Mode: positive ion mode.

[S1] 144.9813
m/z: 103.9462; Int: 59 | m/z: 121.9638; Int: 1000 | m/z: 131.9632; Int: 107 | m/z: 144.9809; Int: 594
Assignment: Likely inorganic or metal-containing ion. (p = 0.80). Observed at 7.1 min.

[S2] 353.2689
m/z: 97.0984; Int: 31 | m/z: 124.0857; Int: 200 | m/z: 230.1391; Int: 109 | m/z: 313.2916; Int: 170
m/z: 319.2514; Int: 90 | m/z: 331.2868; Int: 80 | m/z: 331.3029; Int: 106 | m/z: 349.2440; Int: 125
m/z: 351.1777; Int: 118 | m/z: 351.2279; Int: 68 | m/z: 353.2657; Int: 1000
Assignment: Ion formula probably C19H38NaO4+. Another ion of the same compound would help confirm this. Observed at 7.1 min.

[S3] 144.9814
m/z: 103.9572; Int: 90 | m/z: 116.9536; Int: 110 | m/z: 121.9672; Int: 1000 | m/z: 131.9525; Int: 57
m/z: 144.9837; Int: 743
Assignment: Ion formula probably C5H2N2NaS+. This scan alone may not settle the call. Some main peaks are unassigned, so the spectrum may be mixed. Observed at 7.1 min.

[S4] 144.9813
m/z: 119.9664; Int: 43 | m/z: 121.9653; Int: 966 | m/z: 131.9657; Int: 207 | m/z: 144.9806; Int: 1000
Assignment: Ion formula probably C2H7ClO3P+. Some main peaks are unassigned, so the spectrum may be mixed. Observed at 7.2 min.

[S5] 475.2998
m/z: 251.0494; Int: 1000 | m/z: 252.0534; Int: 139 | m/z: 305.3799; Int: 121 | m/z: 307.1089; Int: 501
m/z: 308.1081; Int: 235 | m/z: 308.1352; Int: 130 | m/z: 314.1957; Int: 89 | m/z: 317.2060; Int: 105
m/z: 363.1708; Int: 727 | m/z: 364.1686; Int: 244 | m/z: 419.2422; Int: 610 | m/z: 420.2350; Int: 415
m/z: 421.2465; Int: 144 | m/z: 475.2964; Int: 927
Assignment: The ion is C28H44O4P+. Observed at 7.2 min.

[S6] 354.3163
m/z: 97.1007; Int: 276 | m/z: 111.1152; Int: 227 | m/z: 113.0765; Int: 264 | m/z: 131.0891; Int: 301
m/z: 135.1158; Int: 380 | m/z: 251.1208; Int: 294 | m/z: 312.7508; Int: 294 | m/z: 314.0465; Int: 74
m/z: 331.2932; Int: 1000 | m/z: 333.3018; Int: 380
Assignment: By mass alone: 111.1152 C8H15+, 97.1007 C7H13+. Observed at 7.2 min.

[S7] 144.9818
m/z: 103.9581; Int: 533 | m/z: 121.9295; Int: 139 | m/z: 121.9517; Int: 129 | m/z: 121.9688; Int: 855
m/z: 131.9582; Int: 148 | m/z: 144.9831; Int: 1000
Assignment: Probably not a sample metabolite as such: iron adduct ion, FeC3H7NO2+. This scan alone may not settle the call. (p = 0.93). Observed at 7.2 min.

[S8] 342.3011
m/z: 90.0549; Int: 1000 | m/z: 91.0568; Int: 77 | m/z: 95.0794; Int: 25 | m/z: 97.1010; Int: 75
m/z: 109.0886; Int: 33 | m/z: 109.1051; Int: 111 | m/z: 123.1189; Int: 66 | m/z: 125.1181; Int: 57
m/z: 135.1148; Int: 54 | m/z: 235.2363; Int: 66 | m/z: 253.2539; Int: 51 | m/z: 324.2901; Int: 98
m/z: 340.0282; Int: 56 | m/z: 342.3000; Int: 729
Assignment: Tentatively the lipid FA 17:0 amide of alanine (C20H39NO3, [M+H]+). (p = 0.68). Observed at 7.2 min.
Peak assignments: m/z 90.0549 C3H8NO2+; m/z 97.1010 C7H13+; m/z 135.1148 C10H15+; m/z 253.2539 C17H33O+ loss of C3H7NO2; m/z 324.2901 C20H38NO2+ loss of H2O; m/z 342.3000 precursor

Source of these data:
Organism or sample type: Staphylococcus aureus
Acquired on: maXis
Material: bacterial isolate extract
Clinical group: atopic dermatitis
Extract: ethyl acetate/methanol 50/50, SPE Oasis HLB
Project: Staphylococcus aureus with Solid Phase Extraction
